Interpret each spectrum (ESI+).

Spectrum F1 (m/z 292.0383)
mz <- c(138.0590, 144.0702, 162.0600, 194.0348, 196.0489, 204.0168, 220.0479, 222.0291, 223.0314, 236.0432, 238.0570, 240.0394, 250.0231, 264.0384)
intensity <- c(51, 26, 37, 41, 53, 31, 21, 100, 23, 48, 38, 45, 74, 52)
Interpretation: Reads as metal adduct ion. Estimated probability 0.74. Retention time: 0.7 min.

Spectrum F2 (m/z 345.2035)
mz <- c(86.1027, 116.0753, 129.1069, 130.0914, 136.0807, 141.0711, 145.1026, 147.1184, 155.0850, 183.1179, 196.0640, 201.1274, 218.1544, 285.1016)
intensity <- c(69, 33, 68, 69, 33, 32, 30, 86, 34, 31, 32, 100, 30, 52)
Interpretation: Tentative composition C16H29N2O6+. This ion alone may not settle the call. Retention time: 2.6 min.

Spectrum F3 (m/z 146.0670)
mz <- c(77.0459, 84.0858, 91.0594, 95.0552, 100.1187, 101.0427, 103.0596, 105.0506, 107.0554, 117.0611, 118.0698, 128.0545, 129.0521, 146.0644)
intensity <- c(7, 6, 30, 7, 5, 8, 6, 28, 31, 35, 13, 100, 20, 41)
assignment <- c(NA, NA, "C4H11S+ (loss of C2HNO)", NA, NA, "C5H9S+ (loss of CH3NO)", "C5H11S+ (loss of HNCO)", NA, NA, NA, "C5H12NS+ (loss of CO)", "C6H10NS+ (loss of H2O)", NA, "C6H12NOS+ (precursor)")
Interpretation: C6H12NOS+; most likely C6H11NOS as [M+H]+. No structure assigned. Estimated probability 0.86. Retention time: 1.3 min.

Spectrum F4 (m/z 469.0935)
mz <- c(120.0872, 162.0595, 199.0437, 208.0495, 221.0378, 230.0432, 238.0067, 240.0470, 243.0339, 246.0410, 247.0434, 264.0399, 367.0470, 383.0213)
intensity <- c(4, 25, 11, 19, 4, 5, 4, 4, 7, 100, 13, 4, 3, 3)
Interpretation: Formula candidates: C19H21N2O10S+, score 0.20. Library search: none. Retention time: 1.0 min.

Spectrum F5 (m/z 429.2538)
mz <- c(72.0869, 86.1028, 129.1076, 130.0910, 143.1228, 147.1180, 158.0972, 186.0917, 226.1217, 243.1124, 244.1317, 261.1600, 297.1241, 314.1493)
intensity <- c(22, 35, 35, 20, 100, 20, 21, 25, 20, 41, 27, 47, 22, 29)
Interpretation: Fragments with one fitting formula: 147.1180 C11H15+. No confident formula. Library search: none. Retention time: 2.7 min.

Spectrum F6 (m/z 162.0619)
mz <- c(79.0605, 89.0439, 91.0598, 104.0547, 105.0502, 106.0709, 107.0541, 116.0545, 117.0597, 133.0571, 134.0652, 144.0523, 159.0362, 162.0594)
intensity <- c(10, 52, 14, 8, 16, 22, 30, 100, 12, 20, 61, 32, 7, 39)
assignment <- c(NA, "C4H9S+ (loss of C2H3NO2)", NA, "C4H10NS+ (loss of C2H2O2)", NA, NA, "C4H11OS+ (loss of C2HNO)", "C5H10NS+ (loss of CH2O2)", NA, NA, "C5H12NOS+ (loss of CO)", NA, NA, "C6H12NO2S+ (precursor)")
Interpretation: C6H12NO2S+; most likely C6H11NO2S as [M+H]+. No structure assigned. Estimated probability 0.84. Retention time: 0.8 min.

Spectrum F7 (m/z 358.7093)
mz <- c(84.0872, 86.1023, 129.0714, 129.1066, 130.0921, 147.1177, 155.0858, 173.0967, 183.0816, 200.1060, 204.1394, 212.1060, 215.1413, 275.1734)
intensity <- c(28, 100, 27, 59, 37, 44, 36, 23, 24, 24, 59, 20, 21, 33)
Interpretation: Fragments with one fitting formula: 147.1177 C11H15+, 129.0714 C10H9+. No confident formula. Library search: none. Retention time: 2.5 min.

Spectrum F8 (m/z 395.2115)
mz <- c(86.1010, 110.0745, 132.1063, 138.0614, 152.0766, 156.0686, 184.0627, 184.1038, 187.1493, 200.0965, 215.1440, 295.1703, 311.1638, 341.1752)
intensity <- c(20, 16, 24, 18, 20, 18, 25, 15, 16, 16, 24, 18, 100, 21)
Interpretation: Likely calcium adduct ion: CaC15H37N3O4S+. Estimated probability 0.63. Retention time: 1.6 min.

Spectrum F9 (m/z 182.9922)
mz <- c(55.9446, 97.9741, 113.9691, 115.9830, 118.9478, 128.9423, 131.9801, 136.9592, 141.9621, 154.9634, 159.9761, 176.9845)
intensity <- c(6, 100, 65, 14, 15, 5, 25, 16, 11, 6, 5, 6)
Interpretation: Reads as inorganic or metal-containing ion. Estimated probability 0.80. Retention time: 0.2 min.

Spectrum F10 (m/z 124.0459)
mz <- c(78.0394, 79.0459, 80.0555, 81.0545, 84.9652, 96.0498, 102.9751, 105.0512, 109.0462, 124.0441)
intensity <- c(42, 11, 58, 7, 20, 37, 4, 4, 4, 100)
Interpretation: Losses from the precursor: CO to 96.0498, CO2 to 80.0555, CH2O2 to 78.0394. No confident formula. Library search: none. Retention time: 0.4 min.

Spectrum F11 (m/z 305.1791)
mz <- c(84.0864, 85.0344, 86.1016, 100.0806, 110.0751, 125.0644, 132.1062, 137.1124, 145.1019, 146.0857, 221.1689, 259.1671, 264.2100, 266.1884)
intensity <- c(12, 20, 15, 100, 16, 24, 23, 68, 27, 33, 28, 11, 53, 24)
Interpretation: Tentative composition C14H26NO6+. The selected precursor is its M+1 isotope peak. Retention time: 2.6 min.

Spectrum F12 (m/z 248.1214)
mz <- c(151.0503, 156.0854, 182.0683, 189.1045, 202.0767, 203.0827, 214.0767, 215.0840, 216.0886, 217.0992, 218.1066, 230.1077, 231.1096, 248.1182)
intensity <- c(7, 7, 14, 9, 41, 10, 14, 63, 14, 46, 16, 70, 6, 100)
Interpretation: Reads as metal adduct ion. Estimated probability 0.51. Retention time: 2.7 min.

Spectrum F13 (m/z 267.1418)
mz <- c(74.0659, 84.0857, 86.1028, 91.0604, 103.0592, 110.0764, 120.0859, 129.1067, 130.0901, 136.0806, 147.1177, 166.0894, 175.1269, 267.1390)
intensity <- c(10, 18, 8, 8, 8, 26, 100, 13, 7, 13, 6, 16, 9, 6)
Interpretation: Fragments with one fitting formula: 147.1177 C11H15+. No confident formula. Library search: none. Retention time: 2.5 min.

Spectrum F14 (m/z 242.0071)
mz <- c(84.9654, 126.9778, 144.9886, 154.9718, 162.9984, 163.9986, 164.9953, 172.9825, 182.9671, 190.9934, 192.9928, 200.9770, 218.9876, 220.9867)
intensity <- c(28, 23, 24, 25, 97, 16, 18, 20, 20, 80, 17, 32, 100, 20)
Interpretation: Reads as inorganic or metal-containing ion. Estimated probability 0.80. Retention time: 0.3 min.

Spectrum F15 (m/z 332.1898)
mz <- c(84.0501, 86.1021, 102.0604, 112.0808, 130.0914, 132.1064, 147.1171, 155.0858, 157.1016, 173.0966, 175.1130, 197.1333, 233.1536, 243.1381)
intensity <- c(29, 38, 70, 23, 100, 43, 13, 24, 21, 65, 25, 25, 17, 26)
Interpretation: Tentative composition C19H26NO4+. A better scan would help confirm this. Some main peaks are unassigned, so the spectrum may be mixed. Retention time: 2.7 min.

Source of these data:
Organism or sample type: Mus musculus
MS platform: impact
Infection phase: post
Treatment: Trypanosoma cruzi infection (CL+Luc)
Latitude and longitude as deposited: 32.84 N, 117.26 W
Extract: 50% methanol
Time: day 28 post-infection
Material: feces
Health: Chagas disease (infected)
Method: LC-MS C18 positive ESI, maXis Impact
